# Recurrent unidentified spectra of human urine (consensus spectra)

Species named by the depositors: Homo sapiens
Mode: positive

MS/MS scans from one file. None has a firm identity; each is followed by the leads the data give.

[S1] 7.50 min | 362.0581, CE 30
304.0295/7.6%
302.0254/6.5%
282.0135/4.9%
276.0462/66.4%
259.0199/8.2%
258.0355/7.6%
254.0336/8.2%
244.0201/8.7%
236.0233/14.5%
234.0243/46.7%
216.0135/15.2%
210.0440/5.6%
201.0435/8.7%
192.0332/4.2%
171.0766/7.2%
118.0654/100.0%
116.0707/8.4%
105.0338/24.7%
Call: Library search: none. Ranked ion formulas (unconfirmed): C10H12N5O10+ (81% of fragment height). The first would be C10H11N5O10 as [M+H]+. Assuming C10H12N5O10+: assigned ions: 302.0254 C9H8N3O9+, 276.0462 C8H10N3O8+, 259.0199 C8H7N2O8+, 258.0355 C8H8N3O7+, 244.0201 C7H6N3O7+, 234.0243 C7H8NO8+, 216.0135 C7H6NO7+, 171.0766 C7H11N2O3+, 118.0654 C8H8N+, 105.0338 C7H5O+.

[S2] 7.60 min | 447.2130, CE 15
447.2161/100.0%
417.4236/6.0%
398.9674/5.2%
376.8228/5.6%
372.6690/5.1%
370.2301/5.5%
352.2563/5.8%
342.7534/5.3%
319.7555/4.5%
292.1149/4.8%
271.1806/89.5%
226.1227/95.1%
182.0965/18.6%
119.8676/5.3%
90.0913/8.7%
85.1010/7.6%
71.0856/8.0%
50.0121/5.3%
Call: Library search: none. Ranked ion formulas (unconfirmed): C23H31N2O7+ (51% of fragment height). Losses from the precursor: C6H8O6 to 271.1806. Small ions: 90.0913 C4H12NO+, 85.1010 C6H13+, 71.0856 C5H11+.

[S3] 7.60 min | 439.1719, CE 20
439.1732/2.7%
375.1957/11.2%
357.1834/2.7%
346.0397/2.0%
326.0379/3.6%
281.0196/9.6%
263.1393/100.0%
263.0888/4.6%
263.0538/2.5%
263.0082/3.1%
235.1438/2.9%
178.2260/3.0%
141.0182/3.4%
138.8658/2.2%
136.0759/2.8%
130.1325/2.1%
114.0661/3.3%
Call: C20H27N2O9+; most likely C20H26N2O9 as [M+H]+. No structure assigned. A better scan would help confirm this.
Assigned peaks: 263.1393: C14H19N2O3+; 439.1732: C20H27N2O9+ (precursor)

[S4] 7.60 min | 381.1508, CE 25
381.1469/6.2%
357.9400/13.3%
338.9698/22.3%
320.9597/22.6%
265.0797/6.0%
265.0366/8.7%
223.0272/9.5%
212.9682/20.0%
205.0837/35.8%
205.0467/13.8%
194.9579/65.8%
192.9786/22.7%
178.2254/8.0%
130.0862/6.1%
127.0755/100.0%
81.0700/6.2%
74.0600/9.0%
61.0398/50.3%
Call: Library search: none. No confident formula. Small ions: 130.0862 C6H12NO2+, 127.0755 C7H11O2+, 81.0700 C6H9+, 74.0600 C3H8NO+.

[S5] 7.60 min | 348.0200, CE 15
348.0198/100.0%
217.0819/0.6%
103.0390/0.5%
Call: Composition C11H11N5NaO3S2+; not identified further. Another ion of the same compound would help confirm this.

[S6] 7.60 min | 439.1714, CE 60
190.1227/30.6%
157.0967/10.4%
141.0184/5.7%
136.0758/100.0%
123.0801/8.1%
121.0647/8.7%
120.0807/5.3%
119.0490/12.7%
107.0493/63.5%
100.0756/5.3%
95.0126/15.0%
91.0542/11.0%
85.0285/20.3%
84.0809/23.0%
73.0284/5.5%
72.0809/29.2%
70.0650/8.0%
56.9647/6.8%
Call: C20H27N2O9+; most likely C20H26N2O9 as [M+H]+. No structure assigned. Likely class: Carboxylic acids and derivatives.
Assigned peaks: 70.0650: C4H8N+; 72.0809: C4H10N+; 73.0284: C3H5O2+; 84.0809: C5H10N+; 85.0285: C4H5O2+; 91.0542: C7H7+; 95.0126: C5H3O2+; 100.0756: C5H10NO+; 107.0493: C7H7O+; 119.0490: C8H7O+; 120.0807: C8H10N+; 121.0647: C8H9O+; 123.0801: C8H11O+; 136.0758: C8H10NO+; 141.0184: C6H5O4+; 157.0967: C7H13N2O2+; 190.1227: C12H16NO+

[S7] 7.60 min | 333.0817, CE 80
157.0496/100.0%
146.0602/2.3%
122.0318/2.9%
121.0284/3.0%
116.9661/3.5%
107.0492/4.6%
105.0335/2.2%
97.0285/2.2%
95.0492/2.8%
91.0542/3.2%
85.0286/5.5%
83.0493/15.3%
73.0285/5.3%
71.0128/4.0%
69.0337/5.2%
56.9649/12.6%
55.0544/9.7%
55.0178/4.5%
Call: C13H17O10+; most likely C13H16O10 as [M+H]+. No structure assigned. Likely class: Organooxygen compounds.
Assigned peaks: 55.0178: C3H3O+; 55.0544: C4H7+; 69.0337: C4H5O+; 71.0128: C3H3O2+; 73.0285: C3H5O2+; 83.0493: C5H7O+; 85.0286: C4H5O2+; 107.0492: C7H7O+; 157.0496: C7H9O4+

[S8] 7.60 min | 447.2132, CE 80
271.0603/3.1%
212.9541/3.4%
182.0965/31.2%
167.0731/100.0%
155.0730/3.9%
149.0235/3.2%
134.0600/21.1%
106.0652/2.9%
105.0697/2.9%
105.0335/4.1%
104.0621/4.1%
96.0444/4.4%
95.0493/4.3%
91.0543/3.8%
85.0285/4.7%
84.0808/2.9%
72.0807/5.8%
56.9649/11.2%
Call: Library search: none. Ranked ion formulas (unconfirmed): C23H31N2O7+ (84% of fragment height). The first would be C23H30N2O7 as [M+H]+. Assuming C23H31N2O7+: main product ions: 182.0965 C13H12N+, 134.0600 C8H8NO+, 105.0335 C7H5O+, 96.0444 C5H6NO+, 95.0493 C6H7O+, 85.0285 C4H5O2+, 72.0807 C4H10N+.

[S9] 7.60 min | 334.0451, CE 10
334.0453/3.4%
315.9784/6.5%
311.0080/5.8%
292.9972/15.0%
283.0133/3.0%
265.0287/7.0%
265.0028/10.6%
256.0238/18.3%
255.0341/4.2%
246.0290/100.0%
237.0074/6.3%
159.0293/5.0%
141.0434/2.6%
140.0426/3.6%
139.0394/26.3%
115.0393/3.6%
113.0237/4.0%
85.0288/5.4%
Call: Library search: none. No confident formula. Small ions: 159.0293 C6H7O5+, 139.0394 C7H7O3+, 85.0288 C4H5O2+.

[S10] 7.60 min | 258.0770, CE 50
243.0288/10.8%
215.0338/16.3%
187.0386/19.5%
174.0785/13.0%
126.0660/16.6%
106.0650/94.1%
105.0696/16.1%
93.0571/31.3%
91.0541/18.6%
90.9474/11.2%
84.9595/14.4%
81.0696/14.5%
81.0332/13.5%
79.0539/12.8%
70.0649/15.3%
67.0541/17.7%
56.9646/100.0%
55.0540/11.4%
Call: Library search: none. No confident formula. Small ions: 126.0660 C5H8N3O+, 106.0650 C7H8N+, 105.0696 C8H9+, 91.0541 C7H7+, 81.0332 C5H5O+, 79.0539 C6H7+, 70.0649 C4H8N+, 67.0541 C5H7+, 55.0540 C4H7+.

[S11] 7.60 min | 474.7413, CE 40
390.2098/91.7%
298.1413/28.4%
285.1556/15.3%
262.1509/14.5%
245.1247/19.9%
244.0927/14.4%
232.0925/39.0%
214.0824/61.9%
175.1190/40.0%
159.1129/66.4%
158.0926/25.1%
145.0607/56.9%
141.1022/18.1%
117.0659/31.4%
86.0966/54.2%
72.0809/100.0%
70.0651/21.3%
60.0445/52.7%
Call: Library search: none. No confident formula. Small ions: 159.1129 C7H15N2O2+, 158.0926 C6H12N3O2+, 145.0607 C5H9N2O3+, 141.1022 C7H13N2O+, 117.0659 C4H9N2O2+, 86.0966 C5H12N+, 72.0809 C4H10N+, 70.0651 C4H8N+, 60.0445 C2H6NO+.

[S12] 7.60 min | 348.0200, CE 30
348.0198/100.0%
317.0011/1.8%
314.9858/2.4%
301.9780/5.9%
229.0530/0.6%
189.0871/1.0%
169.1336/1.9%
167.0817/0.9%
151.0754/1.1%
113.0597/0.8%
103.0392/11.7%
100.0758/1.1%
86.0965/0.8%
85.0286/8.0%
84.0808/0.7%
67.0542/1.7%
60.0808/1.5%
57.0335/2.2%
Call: [M+Na]+ of C11H11N5O3S2, probably Urothion, CSc1c(C(O)CO)sc2nc3nc(N)[nH]c(=O)c3nc12. Another ion of the same compound would help confirm this.
Assigned peaks: 57.0335: C3H5O+; 67.0542: C5H7+; 85.0286: C4H5O2+; 103.0392: C4H7O3+; 113.0597: C6H9O2+; 167.0817: C8H11N2O2+; 229.0530: C9H10N4NaS+; 301.9780: C9H5N5NaO2S2+ (loss of C2H6O); 317.0011: C10H8N5NaO2S2+•; 348.0198: C11H11N5NaO3S2+ (precursor)

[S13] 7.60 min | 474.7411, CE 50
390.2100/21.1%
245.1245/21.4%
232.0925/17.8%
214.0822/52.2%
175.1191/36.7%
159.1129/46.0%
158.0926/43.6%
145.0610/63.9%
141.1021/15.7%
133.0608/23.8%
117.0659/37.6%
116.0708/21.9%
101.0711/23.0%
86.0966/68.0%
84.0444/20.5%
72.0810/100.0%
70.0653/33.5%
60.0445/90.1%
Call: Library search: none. No confident formula. Small ions: 159.1129 C7H15N2O2+, 158.0926 C6H12N3O2+, 145.0610 C5H9N2O3+, 141.1021 C7H13N2O+, 117.0659 C4H9N2O2+, 116.0708 C5H10NO2+, 101.0711 C4H9N2O+, 86.0966 C5H12N+, 84.0444 C4H6NO+, 72.0810 C4H10N+, 70.0653 C4H8N+, 60.0445 C2H6NO+.

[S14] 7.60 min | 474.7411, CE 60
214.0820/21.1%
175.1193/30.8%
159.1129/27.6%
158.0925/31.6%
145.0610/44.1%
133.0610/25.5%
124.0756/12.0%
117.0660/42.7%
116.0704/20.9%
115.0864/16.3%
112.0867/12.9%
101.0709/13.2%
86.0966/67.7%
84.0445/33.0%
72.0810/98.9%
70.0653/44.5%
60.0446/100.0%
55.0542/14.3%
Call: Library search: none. No confident formula. Small ions: 159.1129 C7H15N2O2+, 158.0925 C6H12N3O2+, 145.0610 C5H9N2O3+, 124.0756 C7H10NO+, 117.0660 C4H9N2O2+, 116.0704 C5H10NO2+, 115.0864 C5H11N2O+, 112.0867 C5H10N3+, 101.0709 C4H9N2O+, 86.0966 C5H12N+, 84.0445 C4H6NO+, 72.0810 C4H10N+, 70.0653 C4H8N+, 60.0446 C2H6NO+, 55.0542 C4H7+.

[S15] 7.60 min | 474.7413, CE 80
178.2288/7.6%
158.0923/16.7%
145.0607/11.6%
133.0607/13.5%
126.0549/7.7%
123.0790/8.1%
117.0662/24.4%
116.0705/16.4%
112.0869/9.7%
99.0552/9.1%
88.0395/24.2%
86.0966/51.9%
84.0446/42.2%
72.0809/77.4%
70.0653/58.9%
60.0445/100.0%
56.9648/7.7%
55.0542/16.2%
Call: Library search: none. No confident formula. Small ions: 158.0923 C6H12N3O2+, 145.0607 C5H9N2O3+, 126.0549 C6H8NO2+, 117.0662 C4H9N2O2+, 116.0705 C5H10NO2+, 112.0869 C5H10N3+, 99.0552 C4H7N2O+, 88.0395 C3H6NO2+, 86.0966 C5H12N+, 84.0446 C4H6NO+, 72.0809 C4H10N+, 70.0653 C4H8N+, 60.0445 C2H6NO+, 55.0542 C4H7+.

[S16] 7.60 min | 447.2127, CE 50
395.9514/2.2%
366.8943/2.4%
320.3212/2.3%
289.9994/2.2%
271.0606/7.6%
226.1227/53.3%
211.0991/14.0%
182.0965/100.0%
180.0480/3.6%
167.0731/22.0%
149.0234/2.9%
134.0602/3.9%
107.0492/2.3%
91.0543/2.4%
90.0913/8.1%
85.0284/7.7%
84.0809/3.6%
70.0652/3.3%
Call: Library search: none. Ranked ion formulas (unconfirmed): C23H31N2O7+ (80% of fragment height). Small ions: 90.0913 C4H12NO+, 85.0284 C4H5O2+.

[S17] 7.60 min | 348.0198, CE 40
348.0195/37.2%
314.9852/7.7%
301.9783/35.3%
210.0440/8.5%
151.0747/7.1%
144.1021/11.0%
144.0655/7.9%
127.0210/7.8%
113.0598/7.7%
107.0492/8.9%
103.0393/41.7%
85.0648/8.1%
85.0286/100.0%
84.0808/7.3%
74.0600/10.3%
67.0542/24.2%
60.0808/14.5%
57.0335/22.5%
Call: [M+Na]+ of C11H11N5O3S2, probably Urothion, CSc1c(C(O)CO)sc2nc3nc(N)[nH]c(=O)c3nc12. Another ion of the same compound would help confirm this.
Assigned peaks: 57.0335: C3H5O+; 67.0542: C5H7+; 74.0600: C3H8NO+; 85.0286: C4H5O2+; 85.0648: C5H9O+; 103.0393: C4H7O3+; 107.0492: C7H7O+; 113.0598: C6H9O2+; 127.0210: C6H7OS+; 210.0440: C7H8N5OS+; 301.9783: C9H5N5NaO2S2+ (loss of C2H6O); 348.0195: C11H11N5NaO3S2+ (precursor)

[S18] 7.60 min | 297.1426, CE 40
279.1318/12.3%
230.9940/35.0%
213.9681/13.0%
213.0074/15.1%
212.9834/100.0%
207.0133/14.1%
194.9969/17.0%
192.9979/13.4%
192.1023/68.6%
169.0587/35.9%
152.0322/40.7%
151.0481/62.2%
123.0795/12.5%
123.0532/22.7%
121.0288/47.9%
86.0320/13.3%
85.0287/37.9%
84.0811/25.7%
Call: C12H22N2NaO5+; most likely C12H22N2O5 as [M+Na]+. No structure assigned. Likely class: Carboxylic acids and derivatives.
Assigned peaks: 84.0811: C5H10N+; 85.0287: C4H5O2+; 121.0288: C7H5O2+; 123.0532: C4H8N2NaO+; 151.0481: C5H8N2NaO2+; 152.0322: C5H7NNaO3+; 169.0587: C5H10N2NaO3+; 192.1023: C11H14NO2+; 279.1318: C12H20N2NaO4+ (loss of H2O)

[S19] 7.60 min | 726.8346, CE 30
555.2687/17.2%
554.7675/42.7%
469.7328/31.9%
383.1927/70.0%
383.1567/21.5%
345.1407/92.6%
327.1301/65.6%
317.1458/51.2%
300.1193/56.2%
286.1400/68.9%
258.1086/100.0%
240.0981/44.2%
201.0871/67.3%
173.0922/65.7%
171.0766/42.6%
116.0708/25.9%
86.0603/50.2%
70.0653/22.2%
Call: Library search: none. No confident formula. Small ions: 173.0922 C7H13N2O3+, 171.0766 C7H11N2O3+, 116.0708 C5H10NO2+, 86.0603 C4H8NO+, 70.0653 C4H8N+.

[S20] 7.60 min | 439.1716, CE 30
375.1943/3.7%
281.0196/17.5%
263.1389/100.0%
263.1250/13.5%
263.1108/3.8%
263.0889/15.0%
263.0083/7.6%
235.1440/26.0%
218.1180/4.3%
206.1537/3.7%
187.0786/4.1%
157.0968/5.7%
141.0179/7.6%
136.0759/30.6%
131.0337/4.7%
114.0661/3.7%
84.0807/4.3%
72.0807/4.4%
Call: C20H27N2O9+; most likely C20H26N2O9 as [M+H]+. No structure assigned. A better scan would help confirm this.
Assigned peaks: 72.0807: C4H10N+; 84.0807: C5H10N+; 131.0337: C5H7O4+; 136.0759: C8H10NO+; 141.0179: C6H5O4+; 157.0968: C7H13N2O2+; 218.1180: C13H16NO2+; 235.1440: C13H19N2O2+; 263.1250: C10H19N2O6+; 263.1389: C14H19N2O3+

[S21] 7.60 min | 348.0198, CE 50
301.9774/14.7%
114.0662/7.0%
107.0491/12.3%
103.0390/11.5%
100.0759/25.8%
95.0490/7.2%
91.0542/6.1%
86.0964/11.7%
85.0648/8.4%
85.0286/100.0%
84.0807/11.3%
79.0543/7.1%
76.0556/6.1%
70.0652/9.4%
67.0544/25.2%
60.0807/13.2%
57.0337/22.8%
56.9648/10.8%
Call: [M+Na]+ of C11H11N5O3S2, probably Urothion, CSc1c(C(O)CO)sc2nc3nc(N)[nH]c(=O)c3nc12. Another ion of the same compound would help confirm this.
Assigned peaks: 57.0337: C3H5O+; 67.0544: C5H7+; 70.0652: C4H8N+; 79.0543: C6H7+; 85.0286: C4H5O2+; 85.0648: C5H9O+; 91.0542: C7H7+; 95.0490: C6H7O+; 103.0390: C4H7O3+; 107.0491: C7H7O+; 114.0662: C4H8N3O+; 301.9774: C9H5N5NaO2S2+ (loss of C2H6O)

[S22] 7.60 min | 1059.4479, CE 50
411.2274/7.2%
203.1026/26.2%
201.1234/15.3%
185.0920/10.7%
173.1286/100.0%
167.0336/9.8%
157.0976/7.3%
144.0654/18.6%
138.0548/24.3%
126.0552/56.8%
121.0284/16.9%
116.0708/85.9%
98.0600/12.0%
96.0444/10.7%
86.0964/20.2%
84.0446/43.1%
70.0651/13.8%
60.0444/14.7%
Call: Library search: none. No confident formula. Small ions: 173.1286 C8H17N2O2+, 157.0976 C7H13N2O2+, 144.0654 C6H10NO3+, 138.0548 C7H8NO2+, 126.0552 C6H8NO2+, 116.0708 C5H10NO2+, 98.0600 C5H8NO+, 96.0444 C5H6NO+, 86.0964 C5H12N+, 84.0446 C4H6NO+, 70.0651 C4H8N+, 60.0444 C2H6NO+.

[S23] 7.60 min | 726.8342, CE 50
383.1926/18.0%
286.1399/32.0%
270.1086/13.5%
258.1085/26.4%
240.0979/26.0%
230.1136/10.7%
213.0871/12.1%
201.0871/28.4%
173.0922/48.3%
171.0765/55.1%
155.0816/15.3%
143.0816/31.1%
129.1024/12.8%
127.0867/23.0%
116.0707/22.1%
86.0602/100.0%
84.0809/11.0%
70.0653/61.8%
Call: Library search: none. No confident formula. Small ions: 173.0922 C7H13N2O3+, 171.0765 C7H11N2O3+, 155.0816 C7H11N2O2+, 143.0816 C6H11N2O2+, 129.1024 C6H13N2O+, 127.0867 C6H11N2O+, 116.0707 C5H10NO2+, 86.0602 C4H8NO+, 84.0809 C5H10N+, 70.0653 C4H8N+.

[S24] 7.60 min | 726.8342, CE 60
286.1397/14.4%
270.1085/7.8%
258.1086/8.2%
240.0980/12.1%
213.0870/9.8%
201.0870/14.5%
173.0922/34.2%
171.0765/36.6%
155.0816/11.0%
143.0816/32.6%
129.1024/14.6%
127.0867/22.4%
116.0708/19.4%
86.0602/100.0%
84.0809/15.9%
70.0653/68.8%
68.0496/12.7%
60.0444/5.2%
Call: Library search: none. No confident formula. Small ions: 173.0922 C7H13N2O3+, 171.0765 C7H11N2O3+, 155.0816 C7H11N2O2+, 143.0816 C6H11N2O2+, 129.1024 C6H13N2O+, 127.0867 C6H11N2O+, 116.0708 C5H10NO2+, 86.0602 C4H8NO+, 84.0809 C5H10N+, 70.0653 C4H8N+, 68.0496 C4H6N+, 60.0444 C2H6NO+.

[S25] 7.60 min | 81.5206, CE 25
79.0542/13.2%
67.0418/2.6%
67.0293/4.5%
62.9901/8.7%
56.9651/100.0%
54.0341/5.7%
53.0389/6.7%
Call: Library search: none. No confident formula.
